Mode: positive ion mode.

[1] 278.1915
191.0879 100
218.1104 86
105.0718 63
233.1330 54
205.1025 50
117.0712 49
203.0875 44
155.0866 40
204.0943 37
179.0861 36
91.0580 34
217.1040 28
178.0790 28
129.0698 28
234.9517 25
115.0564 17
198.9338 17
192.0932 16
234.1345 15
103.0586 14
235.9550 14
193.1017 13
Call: Composition C20H24N+; not identified further. A better scan would help confirm this. Confidence 0.97. It comes off at 0.5 min.

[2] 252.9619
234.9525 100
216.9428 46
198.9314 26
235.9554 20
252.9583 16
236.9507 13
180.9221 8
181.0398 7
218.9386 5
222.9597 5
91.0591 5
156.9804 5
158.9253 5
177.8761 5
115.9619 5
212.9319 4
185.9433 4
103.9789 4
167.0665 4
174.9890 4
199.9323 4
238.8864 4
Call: Likely inorganic or metal-containing ion. Confidence 0.80. It comes off at 0.6 min.

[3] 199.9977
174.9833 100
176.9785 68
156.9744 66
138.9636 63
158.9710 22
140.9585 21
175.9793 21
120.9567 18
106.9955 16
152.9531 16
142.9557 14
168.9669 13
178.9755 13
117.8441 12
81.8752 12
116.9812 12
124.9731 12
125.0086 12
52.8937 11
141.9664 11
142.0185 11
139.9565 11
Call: Likely inorganic or metal-containing ion. Confidence 0.65. It comes off at 0.8 min.

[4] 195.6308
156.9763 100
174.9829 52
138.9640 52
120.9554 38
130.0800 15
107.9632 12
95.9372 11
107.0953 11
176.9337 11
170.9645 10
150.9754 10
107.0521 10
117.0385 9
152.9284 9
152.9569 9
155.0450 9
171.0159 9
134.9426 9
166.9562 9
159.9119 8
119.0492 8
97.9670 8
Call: Likely inorganic or metal-containing ion. Confidence 0.65. It comes off at 1.0 min.

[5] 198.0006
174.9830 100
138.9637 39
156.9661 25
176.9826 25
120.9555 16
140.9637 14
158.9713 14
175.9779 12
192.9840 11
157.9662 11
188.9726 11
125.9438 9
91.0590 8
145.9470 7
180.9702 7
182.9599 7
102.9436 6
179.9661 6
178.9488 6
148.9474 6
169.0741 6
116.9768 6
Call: Likely inorganic or metal-containing ion. Confidence 0.65. It comes off at 1.0 min.

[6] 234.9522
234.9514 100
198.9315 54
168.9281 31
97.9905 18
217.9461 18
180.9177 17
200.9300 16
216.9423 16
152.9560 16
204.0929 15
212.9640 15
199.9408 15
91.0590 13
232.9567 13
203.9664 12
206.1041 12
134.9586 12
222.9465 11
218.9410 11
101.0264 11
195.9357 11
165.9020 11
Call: Likely inorganic or metal-containing ion. Confidence 0.65. It comes off at 1.1 min.

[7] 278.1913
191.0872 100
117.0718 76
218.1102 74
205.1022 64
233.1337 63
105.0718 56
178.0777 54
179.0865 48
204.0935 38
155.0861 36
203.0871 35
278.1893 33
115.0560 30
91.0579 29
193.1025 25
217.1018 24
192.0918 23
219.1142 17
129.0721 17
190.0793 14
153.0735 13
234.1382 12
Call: Losses from the precursor: C2H7N to 233.1337. Composition C20H24N+; not identified further. A better scan would help confirm this. Confidence 0.98. It comes off at 1.1 min.

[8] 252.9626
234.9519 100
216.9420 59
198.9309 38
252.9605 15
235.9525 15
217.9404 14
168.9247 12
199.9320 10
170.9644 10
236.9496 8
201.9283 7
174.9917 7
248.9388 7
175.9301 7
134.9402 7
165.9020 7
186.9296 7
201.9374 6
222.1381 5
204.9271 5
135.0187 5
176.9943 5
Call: Likely inorganic or metal-containing ion. Confidence 0.65. It comes off at 1.2 min.

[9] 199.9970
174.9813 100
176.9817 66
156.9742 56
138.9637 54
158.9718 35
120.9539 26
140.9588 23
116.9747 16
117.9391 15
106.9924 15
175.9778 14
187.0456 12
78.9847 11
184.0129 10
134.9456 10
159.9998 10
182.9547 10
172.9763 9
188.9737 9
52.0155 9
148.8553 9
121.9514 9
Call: Likely inorganic or metal-containing ion. Confidence 0.65. It comes off at 1.3 min.

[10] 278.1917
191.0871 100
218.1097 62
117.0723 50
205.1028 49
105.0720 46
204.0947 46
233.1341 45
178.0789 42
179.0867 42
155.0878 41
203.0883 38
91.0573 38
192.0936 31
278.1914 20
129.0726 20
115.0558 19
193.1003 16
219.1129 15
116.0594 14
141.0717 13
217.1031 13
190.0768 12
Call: Losses from the precursor: C2H7N to 233.1341. Composition C20H24N+; not identified further. A better scan would help confirm this. Confidence 0.98. It comes off at 1.7 min.

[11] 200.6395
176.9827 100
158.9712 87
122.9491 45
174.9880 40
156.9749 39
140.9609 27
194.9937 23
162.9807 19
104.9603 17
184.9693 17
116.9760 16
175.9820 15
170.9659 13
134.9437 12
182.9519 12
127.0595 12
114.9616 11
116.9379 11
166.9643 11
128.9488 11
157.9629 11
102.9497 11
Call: Likely inorganic or metal-containing ion. Confidence 0.65. It comes off at 1.7 min.

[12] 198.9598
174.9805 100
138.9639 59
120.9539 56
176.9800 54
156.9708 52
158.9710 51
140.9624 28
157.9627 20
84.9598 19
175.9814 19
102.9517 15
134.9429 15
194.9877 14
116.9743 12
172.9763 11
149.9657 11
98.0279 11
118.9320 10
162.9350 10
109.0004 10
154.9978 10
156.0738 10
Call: Likely inorganic or metal-containing ion. Confidence 0.65. It comes off at 1.7 min.

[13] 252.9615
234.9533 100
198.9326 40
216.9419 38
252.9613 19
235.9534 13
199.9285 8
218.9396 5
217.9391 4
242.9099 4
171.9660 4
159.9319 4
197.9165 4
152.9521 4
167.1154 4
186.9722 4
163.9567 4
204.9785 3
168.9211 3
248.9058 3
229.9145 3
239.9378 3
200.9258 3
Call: Likely inorganic or metal-containing ion. Confidence 0.80. It comes off at 1.8 min.

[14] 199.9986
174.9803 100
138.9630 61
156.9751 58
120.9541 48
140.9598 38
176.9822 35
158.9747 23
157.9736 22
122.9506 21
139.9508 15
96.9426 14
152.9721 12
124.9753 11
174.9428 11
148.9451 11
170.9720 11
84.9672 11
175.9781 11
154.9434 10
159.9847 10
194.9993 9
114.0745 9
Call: Likely inorganic or metal-containing ion. Confidence 0.65. It comes off at 1.9 min.

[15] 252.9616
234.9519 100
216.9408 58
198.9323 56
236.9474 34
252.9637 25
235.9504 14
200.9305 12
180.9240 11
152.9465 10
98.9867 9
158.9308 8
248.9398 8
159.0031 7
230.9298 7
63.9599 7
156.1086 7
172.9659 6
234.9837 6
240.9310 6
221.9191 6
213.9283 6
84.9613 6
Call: Likely inorganic or metal-containing ion. A better scan would help confirm this. Confidence 0.74. It comes off at 2.4 min.

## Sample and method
Mass spectrometer: maXis
Sample: method: C18 reverse phase, positive ESI LC-MS/MS; run type: blank
Accession: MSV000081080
